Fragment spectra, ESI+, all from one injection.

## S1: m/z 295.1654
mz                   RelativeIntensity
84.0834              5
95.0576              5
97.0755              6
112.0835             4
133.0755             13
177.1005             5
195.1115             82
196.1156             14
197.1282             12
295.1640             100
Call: Composition C15H23N2O4+; not identified further. A better scan would help confirm this. Observed at 2.3 min.
Fragment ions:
97.0755 C5H9N2+
133.0755 C8H9N2+
195.1115 C10H15N2O2+
197.1282 C10H17N2O2+
295.1640 C15H23N2O4+ (precursor)

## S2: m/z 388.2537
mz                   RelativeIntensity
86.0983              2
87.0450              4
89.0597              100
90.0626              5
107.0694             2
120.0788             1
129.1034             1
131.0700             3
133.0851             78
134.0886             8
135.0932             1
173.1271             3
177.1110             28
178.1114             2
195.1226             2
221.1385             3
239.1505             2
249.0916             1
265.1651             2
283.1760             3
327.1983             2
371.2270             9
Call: Likely Octaethylene glycol, OCCOCCOCCOCCOCCOCCOCCOCCO (C16H34O9, [M+NH4]+). Observed at 2.9 min.
Fragment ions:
89.0597 C4H9O2+
133.0851 C6H13O3+
177.1110 C8H17O4+
371.2270 C16H35O9+
Chance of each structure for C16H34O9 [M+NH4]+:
Octaethylene glycol, OCCOCCOCCOCCOCCOCCOCCOCCO: 0.88
none of these: 0.12

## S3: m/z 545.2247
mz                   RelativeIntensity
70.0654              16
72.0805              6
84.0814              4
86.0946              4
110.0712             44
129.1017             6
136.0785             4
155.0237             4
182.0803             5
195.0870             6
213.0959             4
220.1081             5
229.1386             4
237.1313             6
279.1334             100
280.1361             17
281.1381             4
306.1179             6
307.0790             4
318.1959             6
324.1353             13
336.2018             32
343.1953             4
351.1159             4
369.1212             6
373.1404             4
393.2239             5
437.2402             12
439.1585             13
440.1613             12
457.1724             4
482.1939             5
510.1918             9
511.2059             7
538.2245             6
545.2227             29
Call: Low-mass fragments fit 129.1017 C6H13N2O+, 72.0805 C4H10N+, 70.0654 C4H8N+. Commonly read as 70.0654 (proline immonium), though other structures fit. Observed at 2.9 min.

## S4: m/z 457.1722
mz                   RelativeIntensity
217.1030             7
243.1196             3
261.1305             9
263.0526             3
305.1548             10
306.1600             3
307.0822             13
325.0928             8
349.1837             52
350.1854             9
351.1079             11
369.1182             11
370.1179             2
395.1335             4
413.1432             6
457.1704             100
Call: Likely O=S(=O)(O)CCOCCOCCOCCOCCOCCOCCOCCO (C16H34O11S, [M+Na]+). Observed at 2.5 min.
Fragment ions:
261.1305 C10H22NaO6+
305.1548 C12H26NaO7+
307.0822 C10H20NaO7S+
325.0928 C10H22NaO8S+
351.1079 C12H24NaO8S+
369.1182 C12H26NaO9S+
395.1335 C14H28NaO9S+
413.1432 C14H30NaO10S+
457.1704 C16H34NaO11S+ (precursor)
Chance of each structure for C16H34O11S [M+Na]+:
O=S(=O)(O)CCOCCOCCOCCOCCOCCOCCOCCO: 0.76
none of these: 0.24

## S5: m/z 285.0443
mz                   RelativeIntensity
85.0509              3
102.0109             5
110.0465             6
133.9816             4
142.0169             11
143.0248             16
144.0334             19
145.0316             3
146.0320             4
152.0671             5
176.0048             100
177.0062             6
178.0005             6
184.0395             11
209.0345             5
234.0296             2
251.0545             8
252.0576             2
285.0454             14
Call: [M+H]+ of C6H8N10S2; best candidate, uncertain: Nc1nc(N)nc(SSc2nc(N)nc(N)n2)n1. Observed at 1.3 min.
Chance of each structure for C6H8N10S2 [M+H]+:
Nc1nc(N)nc(SSc2nc(N)nc(N)n2)n1: 0.60
Nc1nc(N=CSSC=Nc2n[nH]c(N)n2)n[nH]1 (in silico): 0.04
none of these: 0.36

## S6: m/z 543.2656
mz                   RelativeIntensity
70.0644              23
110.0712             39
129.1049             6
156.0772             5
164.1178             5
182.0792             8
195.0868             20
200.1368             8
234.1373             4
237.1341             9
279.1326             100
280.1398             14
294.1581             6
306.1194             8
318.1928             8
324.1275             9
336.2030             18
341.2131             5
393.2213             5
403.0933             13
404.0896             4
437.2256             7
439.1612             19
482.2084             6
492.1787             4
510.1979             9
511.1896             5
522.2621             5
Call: Low-mass fragments fit 164.1178 C9H14N3+, 70.0644 C4H8N+. Commonly read as 70.0644 (proline immonium), though other structures fit. Observed at 2.9 min.

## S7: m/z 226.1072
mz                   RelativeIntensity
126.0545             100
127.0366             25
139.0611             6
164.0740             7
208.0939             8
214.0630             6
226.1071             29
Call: Best ion formula, uncertain: C11H16NO4+. This spectrum alone may not be enough to confirm it. Observed at 0.7 min.
Fragment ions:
126.0545 C6H8NO2+
226.1071 C11H16NO4+ (precursor)
Chance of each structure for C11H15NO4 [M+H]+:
5-(3-hydroxy-2-methyl-4-oxo-1-pyridinyl)pentanoic acid, Cc1c(O)c(=O)ccn1CCCCC(=O)O: 0.16
none of these: 0.84

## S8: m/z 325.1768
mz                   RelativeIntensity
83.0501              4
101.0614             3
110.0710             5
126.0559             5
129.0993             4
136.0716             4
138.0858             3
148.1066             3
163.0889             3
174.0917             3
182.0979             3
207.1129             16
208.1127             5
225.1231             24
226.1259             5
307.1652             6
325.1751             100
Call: Losses from the precursor: H2O to 307.1652. Low-mass fragments fit 110.0710 C5H8N3+. Commonly read as 110.0710 (histidine immonium), though other structures fit. Formula candidates: C16H25N2O5+ (score 0.26, explains 31%). Observed at 2.7 min.

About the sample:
Organism or sample type: Homo sapiens
Instrument: maXis
Preparation in this study: Feces extracted in 50% MeOH with sulfamethazine, diluted 10x, C18 reversed-phase UHPLC on a Bruker maXis Impact QTOF.
Treatment: with buffer
Clinical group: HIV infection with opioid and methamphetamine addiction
Material: feces
Method: C18 RP-UHPLC, Bruker maXis Impact
Extract: 50% methanol
Study: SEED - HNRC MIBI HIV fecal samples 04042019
